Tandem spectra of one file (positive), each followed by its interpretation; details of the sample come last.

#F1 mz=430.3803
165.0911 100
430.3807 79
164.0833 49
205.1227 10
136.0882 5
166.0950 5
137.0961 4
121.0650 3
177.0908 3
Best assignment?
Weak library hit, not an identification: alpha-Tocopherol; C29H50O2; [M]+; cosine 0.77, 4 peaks. By mass alone: 165.0911 C10H13O2+. RT = 6.9 min

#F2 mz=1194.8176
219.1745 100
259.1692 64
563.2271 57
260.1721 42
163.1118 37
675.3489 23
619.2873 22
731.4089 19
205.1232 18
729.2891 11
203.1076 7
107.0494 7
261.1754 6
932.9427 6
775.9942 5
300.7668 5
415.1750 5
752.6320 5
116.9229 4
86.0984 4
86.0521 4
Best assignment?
By mass alone: 163.1118 C11H15O+, 107.0494 C7H7O+. RT = 6.7 min

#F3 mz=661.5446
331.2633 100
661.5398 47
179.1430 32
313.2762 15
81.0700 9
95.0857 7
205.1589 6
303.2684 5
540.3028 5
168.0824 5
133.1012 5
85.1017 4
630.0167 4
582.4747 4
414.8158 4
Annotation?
By mass alone: 95.0857 C7H11+, 81.0700 C6H9+. RT = 6.9 min

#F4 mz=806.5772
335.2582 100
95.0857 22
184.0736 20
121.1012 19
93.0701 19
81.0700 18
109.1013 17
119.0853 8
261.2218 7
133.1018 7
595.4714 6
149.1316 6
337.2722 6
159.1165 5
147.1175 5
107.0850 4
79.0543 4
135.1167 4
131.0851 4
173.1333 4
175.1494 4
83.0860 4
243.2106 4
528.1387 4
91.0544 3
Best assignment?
By mass alone: 159.1165 C12H15+, 121.1012 C9H13+, 119.0853 C9H11+, 109.1013 C8H13+, 95.0857 C7H11+, 93.0701 C7H9+, 81.0700 C6H9+. RT = 6.1 min

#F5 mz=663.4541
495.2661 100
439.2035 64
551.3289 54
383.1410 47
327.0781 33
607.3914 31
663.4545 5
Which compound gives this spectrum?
Likely Tris(2,4-di-tert-butylphenyl)phosphate, CC(C)(C)c1ccc(OP(=O)(Oc2ccc(C(C)(C)C)cc2C(C)(C)C)Oc2ccc(C(C)(C)C)cc2C(C)(C)C)c(C(C)(C)C)c1 (C42H63O4P, [M+H]+). Likely class: Organic phosphoric acids and derivatives. RT = 7.6 min.
Structure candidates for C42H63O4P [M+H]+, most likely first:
Tris(2,4-di-tert-butylphenyl)phosphate, CC(C)(C)c1ccc(OP(=O)(Oc2ccc(C(C)(C)C)cc2C(C)(C)C)Oc2ccc(C(C)(C)C)cc2C(C)(C)C)c(C(C)(C)C)c1 (77%)
tris(3,5-ditert-butylphenyl) phosphate, CC(C)(C)c1cc(OP(=O)(Oc2cc(C(C)(C)C)cc(C(C)(C)C)c2)Oc2cc(C(C)(C)C)cc(C(C)(C)C)c2)cc(C(C)(C)C)c1 (4%)
not listed (19%)
Assigned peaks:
663.4545 C42H64O4P+ (precursor)
607.3914 C38H56O4P+
551.3289 C34H48O4P+
495.2661 C30H40O4P+
439.2035 C26H32O4P+
383.1410 C22H24O4P+
327.0781 C18H16O4P+

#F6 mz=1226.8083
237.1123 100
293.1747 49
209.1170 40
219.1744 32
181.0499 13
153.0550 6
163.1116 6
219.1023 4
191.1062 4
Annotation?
By mass alone: 163.1116 C11H15O+, 153.0550 C8H9O3+. RT = 6.5 min

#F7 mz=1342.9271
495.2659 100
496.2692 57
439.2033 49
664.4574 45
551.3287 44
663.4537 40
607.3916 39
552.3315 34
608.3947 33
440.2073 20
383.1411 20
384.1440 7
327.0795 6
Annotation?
Best ion formula, uncertain: C84H130NO8P2+. Another ion of the same compound would help confirm this. RT = 7.5 min

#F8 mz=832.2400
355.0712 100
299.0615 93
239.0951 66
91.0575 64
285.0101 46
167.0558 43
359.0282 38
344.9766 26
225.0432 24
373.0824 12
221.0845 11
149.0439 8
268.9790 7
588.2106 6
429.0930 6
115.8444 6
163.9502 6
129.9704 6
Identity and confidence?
Reads as siloxane background ion. RT = 7.5 min

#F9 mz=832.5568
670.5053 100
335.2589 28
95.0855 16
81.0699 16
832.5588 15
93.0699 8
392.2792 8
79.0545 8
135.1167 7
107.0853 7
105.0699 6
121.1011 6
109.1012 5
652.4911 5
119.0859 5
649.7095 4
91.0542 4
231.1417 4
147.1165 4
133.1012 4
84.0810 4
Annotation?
Mass differences fit C6H10O5 to 670.5053. By mass alone: 135.1167 C10H15+, 121.1011 C9H13+, 109.1012 C8H13+, 107.0853 C8H11+, 105.0699 C8H9+, 95.0855 C7H11+, 93.0699 C7H9+, 81.0699 C6H9+, 79.0545 C6H7+. RT = 6.1 min

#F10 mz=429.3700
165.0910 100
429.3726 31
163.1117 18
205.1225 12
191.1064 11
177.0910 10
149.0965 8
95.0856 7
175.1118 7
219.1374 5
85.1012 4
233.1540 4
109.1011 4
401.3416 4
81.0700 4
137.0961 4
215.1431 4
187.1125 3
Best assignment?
Formula candidates: C24H49N2O4+ 0.26. By mass alone: 165.0910 C10H13O2+, 163.1117 C11H15O+, 149.0965 C10H13O+, 95.0856 C7H11+. RT = 6.5 min

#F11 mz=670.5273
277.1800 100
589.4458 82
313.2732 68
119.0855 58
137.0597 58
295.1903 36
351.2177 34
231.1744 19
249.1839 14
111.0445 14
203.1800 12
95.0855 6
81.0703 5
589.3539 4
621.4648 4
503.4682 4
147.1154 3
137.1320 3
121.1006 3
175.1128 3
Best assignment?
Formula candidates: C38H72NO8+ 0.18. By mass alone: 137.0597 C8H9O2+, 119.0855 C9H11+, 111.0445 C6H7O2+, 95.0855 C7H11+. RT = 6.2 min

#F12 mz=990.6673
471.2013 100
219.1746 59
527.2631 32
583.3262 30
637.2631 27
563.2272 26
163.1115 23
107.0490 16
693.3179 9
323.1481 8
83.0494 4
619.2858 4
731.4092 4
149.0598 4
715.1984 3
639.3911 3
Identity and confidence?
By mass alone: 163.1115 C11H15O+, 107.0490 C7H7O+. RT = 6.1 min

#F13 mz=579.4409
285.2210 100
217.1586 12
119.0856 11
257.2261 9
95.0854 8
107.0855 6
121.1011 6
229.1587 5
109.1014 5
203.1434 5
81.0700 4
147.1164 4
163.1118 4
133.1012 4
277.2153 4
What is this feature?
Best ion formula, uncertain: C38H59O4+. RT = 6.2 min.
Assigned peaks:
285.2210 C20H29O+
257.2261 C19H29+
229.1587 C16H21O+
217.1586 C15H21O+
203.1434 C14H19O+
163.1118 C11H15O+
147.1164 C11H15+
133.1012 C10H13+
121.1011 C9H13+
119.0856 C9H11+
109.1014 C8H13+
107.0855 C8H11+
95.0854 C7H11+
81.0700 C6H9+

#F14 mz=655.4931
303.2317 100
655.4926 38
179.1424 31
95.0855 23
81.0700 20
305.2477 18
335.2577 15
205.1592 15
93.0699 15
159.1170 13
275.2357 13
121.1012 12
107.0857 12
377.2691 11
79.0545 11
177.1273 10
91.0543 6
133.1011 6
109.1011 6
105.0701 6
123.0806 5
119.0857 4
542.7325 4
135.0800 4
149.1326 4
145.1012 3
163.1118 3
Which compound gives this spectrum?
By mass alone: 159.1170 C12H15+, 133.1011 C10H13+, 123.0806 C8H11O+, 121.1012 C9H13+, 109.1011 C8H13+, 107.0857 C8H11+, 105.0701 C8H9+, 95.0855 C7H11+, 93.0699 C7H9+, 91.0543 C7H7+, 81.0700 C6H9+, 79.0545 C6H7+. RT = 6.1 min

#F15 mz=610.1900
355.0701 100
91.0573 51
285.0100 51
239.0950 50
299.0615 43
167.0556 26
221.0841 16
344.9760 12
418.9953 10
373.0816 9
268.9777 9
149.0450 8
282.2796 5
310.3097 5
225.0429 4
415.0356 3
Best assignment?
Reads as siloxane background ion. RT = 7.3 min

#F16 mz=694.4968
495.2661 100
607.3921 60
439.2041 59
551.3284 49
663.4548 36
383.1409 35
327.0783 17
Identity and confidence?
Formula candidates: C43H69NO4P+ 0.19. Mass differences fit CH5N to 663.4548. RT = 7.5 min

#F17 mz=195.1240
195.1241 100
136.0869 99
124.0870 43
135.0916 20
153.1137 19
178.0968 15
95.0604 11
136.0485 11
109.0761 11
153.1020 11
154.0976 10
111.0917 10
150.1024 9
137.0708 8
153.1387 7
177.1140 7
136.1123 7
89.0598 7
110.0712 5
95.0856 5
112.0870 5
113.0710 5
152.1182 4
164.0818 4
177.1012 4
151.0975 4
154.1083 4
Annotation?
Best ion formula, uncertain: C9H15N4O+. The call may need more than this one scan. RT = 7.7 min.
Assigned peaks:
195.1241 C9H15N4O+ (precursor)
178.0968 C9H12N3O+
164.0818 C8H10N3O+
154.0976 C7H12N3O+
153.1137 C7H13N4+
153.1020 C8H13N2O+
152.1182 C8H14N3+
150.1024 C8H12N3+
137.0708 C7H9N2O+
136.0869 C7H10N3+
135.0916 C8H11N2+
124.0870 C6H10N3+
113.0710 C5H9N2O+
112.0870 C5H10N3+
111.0917 C6H11N2+
110.0712 C5H8N3+
109.0761 C6H9N2+
95.0856 C7H11+
95.0604 C5H7N2+

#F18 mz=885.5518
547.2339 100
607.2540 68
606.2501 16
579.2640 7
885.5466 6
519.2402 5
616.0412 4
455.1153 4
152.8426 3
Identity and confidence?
[M+H]+ of C55H72N4O6; a weak lead is Pheophytin-b, C=Cc1c(C)c2cc3nc(c4c5[nH]c(cc6nc(cc1[nH]2)C(C=O)=C6CC)c(C)c5C(=O)C4C(=O)OC)C(CCC(=O)OCC=C(C)CCCC(C)CCCC(C)CCCC(C)C)C3C or something close to it. Likely class: Tetrapyrroles and derivatives. RT = 6.2 min.
Structure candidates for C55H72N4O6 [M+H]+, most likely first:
Pheophytin-b, C=Cc1c(C)c2cc3nc(c4c5[nH]c(cc6nc(cc1[nH]2)C(C=O)=C6CC)c(C)c5C(=O)C4C(=O)OC)C(CCC(=O)OCC=C(C)CCCC(C)CCCC(C)CCCC(C)C)C3C (66%)
not listed (34%)
Assigned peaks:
885.5466 C55H73N4O6+ (precursor)
607.2540 C35H35N4O6+
547.2339 C33H31N4O4+
519.2402 C32H31N4O3+

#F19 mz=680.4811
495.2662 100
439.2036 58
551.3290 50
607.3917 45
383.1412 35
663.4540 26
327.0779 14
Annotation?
Likely Tris(2,4-di-tert-butylphenyl)phosphate, CC(C)(C)c1ccc(OP(=O)(Oc2ccc(C(C)(C)C)cc2C(C)(C)C)Oc2ccc(C(C)(C)C)cc2C(C)(C)C)c(C(C)(C)C)c1 (C42H63O4P, [M+NH4]+). Likely class: Organic phosphoric acids and derivatives. RT = 7.6 min.
Structure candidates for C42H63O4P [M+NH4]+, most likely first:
Tris(2,4-di-tert-butylphenyl)phosphate, CC(C)(C)c1ccc(OP(=O)(Oc2ccc(C(C)(C)C)cc2C(C)(C)C)Oc2ccc(C(C)(C)C)cc2C(C)(C)C)c(C(C)(C)C)c1 (84%)
not listed (16%)
Assigned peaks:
663.4540 C42H64O4P+
607.3917 C38H56O4P+
551.3290 C34H48O4P+
495.2662 C30H40O4P+
439.2036 C26H32O4P+
383.1412 C22H24O4P+
327.0779 C18H16O4P+

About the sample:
Sample origin: Cucumis melo
Mass spectrometer: q-exactive
Study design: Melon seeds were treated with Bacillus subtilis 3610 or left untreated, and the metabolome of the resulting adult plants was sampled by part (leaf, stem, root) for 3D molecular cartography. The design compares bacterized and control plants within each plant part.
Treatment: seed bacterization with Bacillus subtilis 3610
Material: leaf
Time: 45 days plant
Data set: Bacterized plants 2 - control and 3610
Repository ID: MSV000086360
